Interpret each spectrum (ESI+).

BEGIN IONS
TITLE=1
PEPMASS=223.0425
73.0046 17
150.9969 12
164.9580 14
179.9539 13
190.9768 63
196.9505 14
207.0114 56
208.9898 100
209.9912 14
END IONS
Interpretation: Reads as inorganic or metal-containing ion. A better scan would help confirm this. Observed at 4.1 min.

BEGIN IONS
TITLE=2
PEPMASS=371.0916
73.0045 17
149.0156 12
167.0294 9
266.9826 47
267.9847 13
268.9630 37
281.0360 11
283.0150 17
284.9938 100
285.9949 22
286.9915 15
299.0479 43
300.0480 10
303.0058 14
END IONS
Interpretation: Likely iron adduct ion: FeC14H23N2O6+. A better scan would help confirm this. Observed at 6.2 min.

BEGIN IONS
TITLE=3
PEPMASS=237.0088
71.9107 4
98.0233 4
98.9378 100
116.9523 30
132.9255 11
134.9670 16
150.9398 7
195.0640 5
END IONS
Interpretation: Reads as inorganic or metal-containing ion. Observed at 2.3 min.

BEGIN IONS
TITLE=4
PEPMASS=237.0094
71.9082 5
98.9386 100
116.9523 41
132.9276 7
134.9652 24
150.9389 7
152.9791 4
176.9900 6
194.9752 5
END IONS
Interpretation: Reads as inorganic or metal-containing ion. Observed at 2.3 min.

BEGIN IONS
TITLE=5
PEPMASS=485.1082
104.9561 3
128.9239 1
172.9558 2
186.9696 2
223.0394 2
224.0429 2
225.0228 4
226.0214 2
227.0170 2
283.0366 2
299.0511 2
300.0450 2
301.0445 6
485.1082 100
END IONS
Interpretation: Reads as metal adduct ion. Observed at 5.8 min.

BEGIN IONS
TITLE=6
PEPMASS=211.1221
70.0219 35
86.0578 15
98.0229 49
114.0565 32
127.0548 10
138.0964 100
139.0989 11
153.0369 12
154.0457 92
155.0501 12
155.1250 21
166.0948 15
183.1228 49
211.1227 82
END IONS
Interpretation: Not annotated. Observed at 3.2 min.

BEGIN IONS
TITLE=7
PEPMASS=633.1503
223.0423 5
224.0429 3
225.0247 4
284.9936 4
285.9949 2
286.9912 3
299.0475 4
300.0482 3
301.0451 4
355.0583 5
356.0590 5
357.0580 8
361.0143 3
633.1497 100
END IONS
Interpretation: No annotation. Observed at 6.6 min.

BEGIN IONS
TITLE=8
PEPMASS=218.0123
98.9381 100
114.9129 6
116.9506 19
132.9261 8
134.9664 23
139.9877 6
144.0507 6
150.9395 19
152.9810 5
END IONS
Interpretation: Reads as inorganic or metal-containing ion. Observed at 3.3 min.

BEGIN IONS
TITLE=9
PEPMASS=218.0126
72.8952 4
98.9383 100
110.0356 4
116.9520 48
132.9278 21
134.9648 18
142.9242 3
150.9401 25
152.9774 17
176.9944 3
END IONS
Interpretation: Reads as inorganic or metal-containing ion. Observed at 2.4 min.

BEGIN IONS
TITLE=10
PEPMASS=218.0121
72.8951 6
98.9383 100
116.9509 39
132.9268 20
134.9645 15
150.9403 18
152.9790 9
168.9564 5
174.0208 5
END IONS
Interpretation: Reads as inorganic or metal-containing ion. Observed at 3.0 min.

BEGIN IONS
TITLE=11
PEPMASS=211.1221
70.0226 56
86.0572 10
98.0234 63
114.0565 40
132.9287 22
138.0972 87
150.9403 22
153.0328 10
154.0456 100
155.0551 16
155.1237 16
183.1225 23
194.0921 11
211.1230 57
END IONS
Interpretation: Unassigned. Observed at 2.5 min.

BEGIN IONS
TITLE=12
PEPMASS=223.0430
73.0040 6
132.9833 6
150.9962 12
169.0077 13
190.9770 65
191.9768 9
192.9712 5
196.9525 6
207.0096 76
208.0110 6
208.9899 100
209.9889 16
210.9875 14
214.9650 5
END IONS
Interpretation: Reads as inorganic or metal-containing ion. A better scan would help confirm this. Observed at 4.0 min.

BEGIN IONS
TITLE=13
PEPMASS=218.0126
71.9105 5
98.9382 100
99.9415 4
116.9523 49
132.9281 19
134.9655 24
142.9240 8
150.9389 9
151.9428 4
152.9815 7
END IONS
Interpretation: Reads as inorganic or metal-containing ion. Observed at 3.0 min.

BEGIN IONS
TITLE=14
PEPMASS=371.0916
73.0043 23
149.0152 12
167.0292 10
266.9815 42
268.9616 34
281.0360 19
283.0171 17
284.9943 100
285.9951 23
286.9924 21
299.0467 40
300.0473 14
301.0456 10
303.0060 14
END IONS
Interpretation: Likely iron adduct ion: FeC14H23N2O6+. A better scan would help confirm this. Observed at 6.1 min.

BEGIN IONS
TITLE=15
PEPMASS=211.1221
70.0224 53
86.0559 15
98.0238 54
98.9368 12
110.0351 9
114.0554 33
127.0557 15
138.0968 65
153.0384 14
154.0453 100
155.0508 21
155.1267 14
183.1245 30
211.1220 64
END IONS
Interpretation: Unknown. Observed at 3.2 min.

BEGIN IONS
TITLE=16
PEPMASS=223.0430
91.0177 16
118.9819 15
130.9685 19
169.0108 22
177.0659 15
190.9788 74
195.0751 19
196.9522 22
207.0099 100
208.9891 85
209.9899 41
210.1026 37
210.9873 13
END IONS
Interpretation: Reads as inorganic or metal-containing ion. A better scan would help confirm this. Observed at 4.1 min.

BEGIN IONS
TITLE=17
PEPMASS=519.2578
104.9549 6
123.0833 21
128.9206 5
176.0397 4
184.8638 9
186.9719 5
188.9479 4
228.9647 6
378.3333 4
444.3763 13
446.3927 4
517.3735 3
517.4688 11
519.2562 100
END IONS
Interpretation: Best ion formula, uncertain: C27H34F3N4O3+. A better scan would help confirm this. Observed at 6.4 min.

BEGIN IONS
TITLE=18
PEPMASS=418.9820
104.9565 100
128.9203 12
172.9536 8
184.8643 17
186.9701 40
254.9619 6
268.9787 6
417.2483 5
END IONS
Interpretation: Reads as inorganic or metal-containing ion. Observed at 6.1 min.

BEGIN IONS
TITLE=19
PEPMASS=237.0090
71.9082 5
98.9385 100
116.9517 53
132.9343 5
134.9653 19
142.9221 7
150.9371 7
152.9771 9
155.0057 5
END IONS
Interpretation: Reads as inorganic or metal-containing ion. Observed at 2.3 min.

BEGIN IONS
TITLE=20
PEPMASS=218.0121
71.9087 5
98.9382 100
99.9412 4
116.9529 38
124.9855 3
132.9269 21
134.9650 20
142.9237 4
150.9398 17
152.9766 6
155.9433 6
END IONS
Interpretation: Reads as inorganic or metal-containing ion. Observed at 2.3 min.

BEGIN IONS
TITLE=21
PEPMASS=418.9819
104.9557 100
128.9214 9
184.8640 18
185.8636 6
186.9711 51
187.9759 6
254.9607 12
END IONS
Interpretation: Reads as inorganic or metal-containing ion. Observed at 6.3 min.

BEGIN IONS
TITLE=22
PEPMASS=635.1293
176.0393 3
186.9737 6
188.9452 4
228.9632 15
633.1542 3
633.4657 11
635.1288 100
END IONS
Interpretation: Reads as inorganic or metal-containing ion. A better scan would help confirm this. Observed at 6.0 min.

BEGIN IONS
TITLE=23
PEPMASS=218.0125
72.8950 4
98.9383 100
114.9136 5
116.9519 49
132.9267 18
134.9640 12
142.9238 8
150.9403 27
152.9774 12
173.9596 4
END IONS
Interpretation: Reads as inorganic or metal-containing ion. Observed at 2.3 min.

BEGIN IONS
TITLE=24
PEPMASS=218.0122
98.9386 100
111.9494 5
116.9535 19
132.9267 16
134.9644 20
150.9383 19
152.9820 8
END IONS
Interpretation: Reads as inorganic or metal-containing ion. Observed at 3.4 min.

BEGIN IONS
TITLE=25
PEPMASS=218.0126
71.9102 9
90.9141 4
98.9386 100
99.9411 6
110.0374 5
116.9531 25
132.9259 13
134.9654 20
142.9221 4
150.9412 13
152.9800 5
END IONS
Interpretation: Reads as inorganic or metal-containing ion. Observed at 2.9 min.

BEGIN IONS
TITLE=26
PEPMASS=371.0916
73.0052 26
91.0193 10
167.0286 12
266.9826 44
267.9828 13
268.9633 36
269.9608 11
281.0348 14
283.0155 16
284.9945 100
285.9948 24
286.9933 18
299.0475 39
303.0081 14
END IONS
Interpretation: Likely iron adduct ion: FeC14H23N2O6+. A better scan would help confirm this. Observed at 6.2 min.

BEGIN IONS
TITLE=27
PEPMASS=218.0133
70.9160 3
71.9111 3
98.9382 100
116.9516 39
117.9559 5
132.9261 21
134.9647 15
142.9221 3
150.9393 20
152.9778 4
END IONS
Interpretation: Reads as inorganic or metal-containing ion. Observed at 2.4 min.

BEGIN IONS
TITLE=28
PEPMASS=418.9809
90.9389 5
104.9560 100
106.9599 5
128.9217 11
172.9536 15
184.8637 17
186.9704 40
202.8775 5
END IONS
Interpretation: Reads as inorganic or metal-containing ion. Observed at 6.4 min.

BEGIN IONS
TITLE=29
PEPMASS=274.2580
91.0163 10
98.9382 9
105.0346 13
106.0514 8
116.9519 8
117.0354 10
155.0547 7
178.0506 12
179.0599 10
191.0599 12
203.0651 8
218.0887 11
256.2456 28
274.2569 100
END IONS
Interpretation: Neutral losses: H2O to 256.2456. Observed at 4.3 min.

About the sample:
Acquired on: impact HD
Run type: blank
Dataset: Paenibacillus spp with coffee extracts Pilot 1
